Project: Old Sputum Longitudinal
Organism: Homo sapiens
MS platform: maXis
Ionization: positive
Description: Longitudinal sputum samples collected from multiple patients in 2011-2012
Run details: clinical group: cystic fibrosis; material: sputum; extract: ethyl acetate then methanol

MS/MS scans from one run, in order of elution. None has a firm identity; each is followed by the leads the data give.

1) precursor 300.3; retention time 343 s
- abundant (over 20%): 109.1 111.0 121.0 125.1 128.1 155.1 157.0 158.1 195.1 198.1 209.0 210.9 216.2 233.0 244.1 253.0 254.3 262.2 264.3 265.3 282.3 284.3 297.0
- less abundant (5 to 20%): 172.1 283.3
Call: Best ion formula, uncertain: C18H38NO2+.

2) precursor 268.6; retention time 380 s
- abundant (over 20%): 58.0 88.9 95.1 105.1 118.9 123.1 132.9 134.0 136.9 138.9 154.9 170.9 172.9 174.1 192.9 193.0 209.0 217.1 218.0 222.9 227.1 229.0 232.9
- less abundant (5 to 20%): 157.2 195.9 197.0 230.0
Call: Likely inorganic or metal-containing ion. (p = 0.65)

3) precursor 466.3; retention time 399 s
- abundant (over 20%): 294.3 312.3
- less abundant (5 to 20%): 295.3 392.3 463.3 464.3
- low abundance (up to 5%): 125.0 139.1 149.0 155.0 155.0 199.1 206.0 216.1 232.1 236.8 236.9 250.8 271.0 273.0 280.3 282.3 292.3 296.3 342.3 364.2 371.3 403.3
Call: Best ion formula, uncertain: C23H49NO6P+.

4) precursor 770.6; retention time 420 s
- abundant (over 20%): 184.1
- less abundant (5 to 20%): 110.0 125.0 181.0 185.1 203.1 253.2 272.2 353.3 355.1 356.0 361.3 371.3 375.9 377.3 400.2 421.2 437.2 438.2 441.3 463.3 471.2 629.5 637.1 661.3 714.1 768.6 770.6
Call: Best ion formula, uncertain: C44H85NO7P+.

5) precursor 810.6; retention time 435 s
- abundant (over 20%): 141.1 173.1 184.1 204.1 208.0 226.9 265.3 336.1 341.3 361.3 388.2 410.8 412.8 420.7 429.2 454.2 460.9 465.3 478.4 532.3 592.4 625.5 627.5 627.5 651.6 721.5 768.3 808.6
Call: Best ion formula, uncertain: C46H85NO8P+.

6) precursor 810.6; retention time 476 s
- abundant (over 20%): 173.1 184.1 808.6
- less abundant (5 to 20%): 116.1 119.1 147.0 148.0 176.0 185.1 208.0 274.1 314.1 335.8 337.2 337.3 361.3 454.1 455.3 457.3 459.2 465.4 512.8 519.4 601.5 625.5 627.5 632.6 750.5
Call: Best ion formula, uncertain: C46H85NO8P+.

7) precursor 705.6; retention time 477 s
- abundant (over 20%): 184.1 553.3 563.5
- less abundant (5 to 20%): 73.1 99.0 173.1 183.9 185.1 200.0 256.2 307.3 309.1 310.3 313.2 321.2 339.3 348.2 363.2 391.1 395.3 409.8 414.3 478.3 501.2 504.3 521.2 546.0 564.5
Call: Best ion formula, uncertain: C39H82N2O6P+.

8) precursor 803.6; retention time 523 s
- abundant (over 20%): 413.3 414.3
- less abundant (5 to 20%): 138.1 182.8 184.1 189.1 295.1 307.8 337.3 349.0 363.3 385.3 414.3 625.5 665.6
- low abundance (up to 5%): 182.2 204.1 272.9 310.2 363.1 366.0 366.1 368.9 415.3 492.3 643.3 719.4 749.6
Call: Best ion formula, uncertain: C48H76NaO8+. (p = 0.59)
